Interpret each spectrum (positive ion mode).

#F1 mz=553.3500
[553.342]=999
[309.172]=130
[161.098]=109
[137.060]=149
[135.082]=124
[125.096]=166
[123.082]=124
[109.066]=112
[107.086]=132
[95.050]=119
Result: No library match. Formula: undetermined. By mass alone: 109.066 C7H9O+, 107.086 C8H11+, 95.050 C6H7O+. Retention 3.3 min.

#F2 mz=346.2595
[311.221]=999 "C18H31O4+"
[293.210]=736 "C18H29O3+"
[275.200]=492 "C18H27O2+"
[211.169]=967 "C13H23O2+"
[193.159]=651
[155.107]=475 "C9H15O2+"
[141.091]=746 "C8H13O2+"
[127.112]=449 "C8H15O+"
[125.096]=481
[123.080]=520
Result: Ion C18H36NO5+, likely [M+NH4]+ of C18H32O5; structure open. A better scan would help confirm this. Confidence 0.85. Retention 3.4 min.

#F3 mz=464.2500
[429.211]=360 "C21H33O9+"
[245.138]=902 "C12H21O5+"
[227.128]=999 "C12H19O4+"
[189.112]=502 "C9H17O4+"
[167.070]=649 "C9H11O3+"
[151.075]=237 "C9H11O2+"
[139.076]=824 "C8H11O2+"
[125.096]=641
[123.081]=268
[97.101]=299 "C7H13+"
Result: Best ion formula, uncertain: C21H38NO10+. Retention 3.4 min.

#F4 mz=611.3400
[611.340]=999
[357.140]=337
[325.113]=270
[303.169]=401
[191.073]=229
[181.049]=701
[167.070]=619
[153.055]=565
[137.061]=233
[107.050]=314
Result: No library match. Formula: undetermined. By mass alone: 107.050 C7H7O+. Retention 3.4 min.

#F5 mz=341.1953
[181.049]=999 "C9H9O4+"
[155.106]=439 "C9H15O2+"
[135.080]=550
[127.112]=475 "C8H15O+"
[127.075]=473 "C7H11O2+"
[125.096]=385
[109.065]=420 "C7H9O+"
[107.085]=414 "C8H11+"
[99.044]=435 "C5H7O2+"
[95.049]=385 "C6H7O+"
Result: Composition C18H29O6+; not identified further. A better scan would help confirm this. Confidence 0.95. Retention 3.4 min.

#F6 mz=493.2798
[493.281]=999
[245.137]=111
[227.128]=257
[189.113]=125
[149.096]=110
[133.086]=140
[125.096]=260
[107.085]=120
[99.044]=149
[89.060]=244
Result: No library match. Tentative formulas, best first: C27H41O8+ (100% of fragment height). Under C27H41O8+: assigned ions: 245.137 C12H21O5+, 227.128 C12H19O4+, 189.113 C9H17O4+, 107.085 C8H11+, 99.044 C5H7O2+. Retention 3.4 min.

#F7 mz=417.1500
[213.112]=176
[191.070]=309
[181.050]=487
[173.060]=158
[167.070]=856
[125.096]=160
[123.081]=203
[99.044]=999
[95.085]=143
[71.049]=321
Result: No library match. Tentative formulas, best first: C17H25N2O10+ (96% of fragment height). By mass alone: 95.085 C7H11+. Retention 3.4 min.

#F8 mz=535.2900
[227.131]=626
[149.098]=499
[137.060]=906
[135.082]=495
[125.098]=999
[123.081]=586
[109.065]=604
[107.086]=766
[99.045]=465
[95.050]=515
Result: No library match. Formula: undetermined. By mass alone: 107.086 C8H11+, 99.045 C5H7O2+, 95.050 C6H7O+. Retention 3.4 min.

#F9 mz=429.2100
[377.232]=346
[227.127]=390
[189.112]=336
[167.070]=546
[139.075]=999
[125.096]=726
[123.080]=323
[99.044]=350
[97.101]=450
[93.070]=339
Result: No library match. Tentative formulas, best first: C21H33O9+ (95% of fragment height); C25H33O4S+ (95% of fragment height); C19H34NaO9+ (95% of fragment height). By mass alone: 97.101 C7H13+, 93.070 C7H9+. Retention 3.4 min.

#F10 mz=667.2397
[667.235]=999 "C33H40NaO13+ (precursor)"
[440.143]=585
[205.050]=218 "C11H9O4+"
[203.071]=115 "C12H11O3+"
[167.072]=256
[145.088]=103
[137.062]=106
[131.086]=99 "C10H11+"
[125.097]=114
[107.050]=120 "C7H7O+"
Result: Best ion formula, uncertain: C33H40NaO13+. A better scan would help confirm this. Confidence 0.73. Retention 3.4 min.
Structure candidates for C33H40O13 [M+Na]+, most likely first: COc1cc(C2OCC3C(c4cc(OC)c(OC(CO)C(O)c5ccc(OC)c(O)c5OC)c(OC)c4)OCC23)cc(OC)c1O (0.24); COc1cc(C(O)C(CO)Oc2c(OC)cc(C3OCC4C(c5cc(OC)c(O)c(OC)c5)OCC34)cc2OC)cc(OC)c1O (0.13); none of these (0.63)

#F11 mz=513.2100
[416.235]=201
[415.233]=618 "C21H35O8+"
[227.127]=562 "C12H19O4+"
[189.112]=576 "C9H17O4+"
[153.091]=325 "C9H13O2+"
[135.080]=195
[125.096]=999
[107.086]=292 "C8H11+"
[99.044]=185 "C5H7O2+"
[97.101]=541 "C7H13+"
Result: Tentatively the lipid PA 18:2;O4 (C21H37O12P, [M+H]+). Confidence 0.82. Retention 3.4 min.

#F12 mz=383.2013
[209.117]=297 "C12H17O3+"
[183.102]=190 "C10H15O3+"
[149.096]=149
[127.076]=254 "C7H11O2+"
[125.096]=165
[123.080]=170
[109.065]=187 "C7H9O+"
[107.086]=154 "C8H11+"
[99.044]=999 "C5H7O2+"
[71.049]=306 "C4H7O+"
Result: Best ion formula, uncertain: C18H32NaO7+. The call may need more than this one scan. Confidence 0.63. Retention 3.4 min.
Structure candidates for C18H32O7 [M+Na]+, most likely first: Tributyl citrate, CCCCOC(=O)CC(O)(CC(=O)OCCCC)C(=O)OCCCC (0.43); none of these (0.57)

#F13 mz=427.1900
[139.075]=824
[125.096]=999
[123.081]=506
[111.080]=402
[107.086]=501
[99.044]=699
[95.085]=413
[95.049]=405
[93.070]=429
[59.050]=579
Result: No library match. Tentative formulas, best first: C28H27O4+ (100% of fragment height). By mass alone: 107.086 C8H11+, 95.085 C7H11+, 93.070 C7H9+, 59.050 C3H7O+. Retention 3.4 min.

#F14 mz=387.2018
[337.107]=487
[175.099]=555
[167.070]=999 "C9H11O3+"
[143.070]=999 "C7H11O3+"
[125.096]=922
[111.081]=682 "C7H11O+"
[99.044]=469 "C5H7O2+"
[97.101]=619 "C7H13+"
[83.086]=993 "C6H11+"
[69.070]=528 "C5H9+"
Result: Best ion formula, uncertain: C19H31O8+. A better scan would help confirm this. Confidence 0.85. Retention 3.4 min.

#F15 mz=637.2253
[637.225]=999 "C32H38NaO12+ (precursor)"
[593.346]=63
[468.258]=58
[441.149]=130
[440.144]=455
[425.129]=70
[344.180]=68
[181.052]=28
[125.097]=29
[109.066]=32 "C7H9O+"
Result: Ion C32H38NaO12+, likely [M+Na]+ of C32H38O12; structure open. Class: Furanoid lignans. Confidence 0.72. Retention 3.4 min.
Structure candidates for C32H38O12 [M+Na]+, most likely first: buddlenol C, COc1cc(C(O)C(CO)Oc2c(OC)cc(C3OCC4C(c5cc(OC)c(O)c(OC)c5)OCC34)cc2OC)ccc1O (0.30); COc1cc(C(O)C(CO)Oc2c(OC)cc(C3OC(c4cc(OC)c(O)c(OC)c4)C4COCC34)cc2OC)ccc1O (0.11); COc1ccc(C(O)C(CO)Oc2c(OC)cc(C3OCC4C(c5cc(OC)c(O)c(OC)c5)OCC34)cc2OC)cc1O (0.10); COc1cc(C2OCC3C(c4cc(OC)c(OC(CO)C(O)c5cccc(O)c5OC)c(OC)c4)OCC23)cc(OC)c1O (0.07); COc1cc(C(O)C(OC)Oc2c(OC)cc(C3OCC4C(c5cc(OC)c(O)c(OC)c5)OCC34)cc2OC)ccc1O (0.05); none of these (0.37)

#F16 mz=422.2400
[387.201]=711 "C19H31O8+"
[245.138]=521 "C12H21O5+"
[231.122]=526 "C11H19O5+"
[227.128]=553 "C12H19O4+"
[217.107]=453 "C10H17O5+"
[213.112]=999 "C11H17O4+"
[175.097]=471 "C8H15O4+"
[125.096]=327
[111.080]=299 "C7H11O+"
[83.086]=406 "C6H11+"
Result: Best ion formula, uncertain: C19H36NO9+. Retention 3.4 min.

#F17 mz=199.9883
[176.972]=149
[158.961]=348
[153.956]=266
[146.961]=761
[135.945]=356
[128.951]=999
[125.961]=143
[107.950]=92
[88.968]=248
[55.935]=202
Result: Likely inorganic or metal-containing ion. Confidence 0.80. Retention 3.4 min.

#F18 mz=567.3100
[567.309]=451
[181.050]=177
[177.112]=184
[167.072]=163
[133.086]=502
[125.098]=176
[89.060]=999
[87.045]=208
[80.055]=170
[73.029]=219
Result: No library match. Formula: undetermined. By mass alone: 89.060 C4H9O2+, 87.045 C4H7O2+, 73.029 C3H5O2+. Commonly read as 89.060 (polyethylene glycol unit), though other structures fit. Retention 3.4 min.

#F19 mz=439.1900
[209.078]=803 "C9H14NaO4+"
[195.063]=982 "C8H12NaO4+"
[153.091]=545 "C9H13O2+"
[135.080]=593
[125.096]=999
[123.080]=550
[109.065]=745 "C7H9O+"
[107.085]=698 "C8H11+"
[99.044]=669 "C5H7O2+"
[95.049]=515 "C6H7O+"
Result: Best ion formula, uncertain: C20H32NaO9+. This ion alone may not settle the call. Confidence 0.71. Retention 3.4 min.

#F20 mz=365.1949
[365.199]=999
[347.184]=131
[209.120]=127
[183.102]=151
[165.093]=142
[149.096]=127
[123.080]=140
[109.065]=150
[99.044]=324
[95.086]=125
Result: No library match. Tentative formulas, best first: C21H25N4O2+ (95% of fragment height). Neutral losses: H2O to 347.184. By mass alone: 95.086 C7H11+. Retention 3.4 min.

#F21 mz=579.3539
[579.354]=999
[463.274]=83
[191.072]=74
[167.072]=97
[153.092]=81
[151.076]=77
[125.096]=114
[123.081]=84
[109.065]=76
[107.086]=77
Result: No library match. Formula: undetermined. By mass alone: 107.086 C8H11+. Retention 3.4 min.

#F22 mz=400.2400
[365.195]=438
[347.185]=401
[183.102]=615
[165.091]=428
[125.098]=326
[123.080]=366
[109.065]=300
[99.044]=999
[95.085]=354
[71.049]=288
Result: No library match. Formula: undetermined. By mass alone: 95.085 C7H11+. Retention 3.4 min.

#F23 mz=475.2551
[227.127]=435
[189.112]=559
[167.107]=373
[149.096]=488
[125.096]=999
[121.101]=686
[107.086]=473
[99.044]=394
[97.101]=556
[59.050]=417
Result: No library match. Tentative formulas, best first: C23H39O10+ (100% of fragment height). By mass alone: 107.086 C8H11+, 97.101 C7H13+, 59.050 C3H7O+. Retention 3.5 min.

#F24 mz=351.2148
[351.214]=999 "C20H31O5+ (precursor)"
[333.204]=34 "C20H29O4+"
[293.174]=46 "C17H25O4+"
[209.117]=39 "C12H17O3+"
[183.102]=39 "C10H15O3+"
[165.090]=41 "C10H13O2+"
[123.080]=32
[107.086]=38 "C8H11+"
[99.044]=42 "C5H7O2+"
[93.070]=34 "C7H9+"
Result: Composition C20H31O5+; not identified further. A better scan would help confirm this. Confidence 0.93. Retention 3.5 min.

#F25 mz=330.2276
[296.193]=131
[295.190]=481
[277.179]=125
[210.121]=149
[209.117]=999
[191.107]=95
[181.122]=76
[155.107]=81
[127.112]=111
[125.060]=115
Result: Ion C17H32NO5+, likely [M+NH4]+ of C17H28O5; structure open. Some main peaks are unassigned, so the spectrum may be mixed. Retention 3.5 min.

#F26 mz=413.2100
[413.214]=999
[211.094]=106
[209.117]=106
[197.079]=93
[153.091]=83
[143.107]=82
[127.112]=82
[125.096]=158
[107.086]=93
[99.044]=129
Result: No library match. Formula: undetermined. By mass alone: 107.086 C8H11+. Retention 3.5 min.

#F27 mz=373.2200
[189.112]=312 "C9H17O4+"
[175.097]=377 "C8H15O4+"
[129.091]=215 "C7H13O2+"
[125.096]=691
[111.080]=486 "C7H11O+"
[107.085]=279 "C8H11+"
[97.101]=541 "C7H13+"
[83.086]=999 "C6H11+"
[81.070]=229 "C6H9+"
[55.055]=370 "C4H7+"
Result: Best ion formula, uncertain: C19H33O7+. Confidence 0.88. Retention 3.5 min.

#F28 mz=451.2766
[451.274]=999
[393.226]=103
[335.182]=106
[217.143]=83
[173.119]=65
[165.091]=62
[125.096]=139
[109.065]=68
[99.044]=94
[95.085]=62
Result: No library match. Tentative formulas, best first: C19H39N4O8+ (96% of fragment height). By mass alone: 95.085 C7H11+. Retention 3.5 min.

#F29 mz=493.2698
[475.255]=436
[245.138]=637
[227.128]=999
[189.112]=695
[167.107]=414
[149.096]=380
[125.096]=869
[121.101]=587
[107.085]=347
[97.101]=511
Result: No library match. Formula: undetermined. By mass alone: 107.085 C8H11+, 97.101 C7H13+. Retention 3.5 min.

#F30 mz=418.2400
[385.221]=231
[383.205]=142 "C20H31O7+"
[243.122]=274 "C12H19O5+"
[167.070]=315 "C9H11O3+"
[125.096]=173
[123.080]=323
[99.044]=999 "C5H7O2+"
[95.085]=153 "C7H11+"
[81.070]=154 "C6H9+"
[71.049]=256 "C4H7O+"
Result: Ion C20H36NO8+, likely [M+NH4]+ of C20H32O8; structure open. A better scan would help confirm this. Confidence 0.76. Retention 3.5 min.

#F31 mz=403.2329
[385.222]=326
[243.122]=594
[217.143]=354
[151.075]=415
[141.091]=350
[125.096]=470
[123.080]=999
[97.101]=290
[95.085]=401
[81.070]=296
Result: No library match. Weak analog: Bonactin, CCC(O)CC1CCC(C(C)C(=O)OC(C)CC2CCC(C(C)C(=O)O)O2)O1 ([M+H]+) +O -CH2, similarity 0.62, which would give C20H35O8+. Tentative formulas, best first: C20H35O8+ (96% of fragment height); C21H31N4O4+ (100% of fragment height). The first would be C20H34O8 as [M+H]+. Under C20H35O8+: fragment formulas: 385.222 C20H33O7+, 243.122 C12H19O5+, 217.143 C11H21O4+, 151.075 C9H11O2+, 141.091 C8H13O2+, 97.101 C7H13+, 95.085 C7H11+, 81.070 C6H9+. Neutral losses: H2O to 385.222. Retention 3.5 min.

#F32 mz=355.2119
[355.210]=999 "C19H31O6+ (precursor)"
[139.075]=503 "C8H11O2+"
[125.096]=787
[123.080]=479
[111.081]=547 "C7H11O+"
[107.085]=529 "C8H11+"
[97.101]=437 "C7H13+"
[95.085]=502 "C7H11+"
[93.070]=465 "C7H9+"
[83.086]=558 "C6H11+"
Result: Best ion formula, uncertain: C19H31O6+. Confidence 0.81. Retention 3.5 min.

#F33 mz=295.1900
[210.121]=174
[209.117]=999 "C12H17O3+"
[191.107]=186 "C12H15O2+"
[127.112]=280 "C8H15O+"
[125.060]=360 "C7H9O2+"
[121.101]=211
[107.085]=185 "C8H11+"
[95.085]=251 "C7H11+"
[93.070]=171 "C7H9+"
[71.049]=174 "C4H7O+"
Result: Ion C17H27O4+, likely [M+H]+ of C17H26O4; structure open. Confidence 0.89. Retention 3.5 min.

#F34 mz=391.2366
[373.222]=797 "C19H33O7+"
[245.138]=642 "C12H21O5+"
[189.112]=510 "C9H17O4+"
[175.097]=556 "C8H15O4+"
[149.023]=668 "C8H5O3+"
[125.096]=784
[111.080]=514 "C7H11O+"
[97.101]=569 "C7H13+"
[83.086]=999 "C6H11+"
[55.055]=323 "C4H7+"
Result: Best ion formula, uncertain: C19H35O8+. Retention 3.5 min.

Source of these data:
Source: Homo sapiens
Mass spectrometer: Q Exactive
Preparation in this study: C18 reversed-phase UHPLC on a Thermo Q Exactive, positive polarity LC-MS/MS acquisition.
Material: feces
Method: C18 RP-UHPLC, positive mode, Q Exactive
Project: ONR HumanStudy
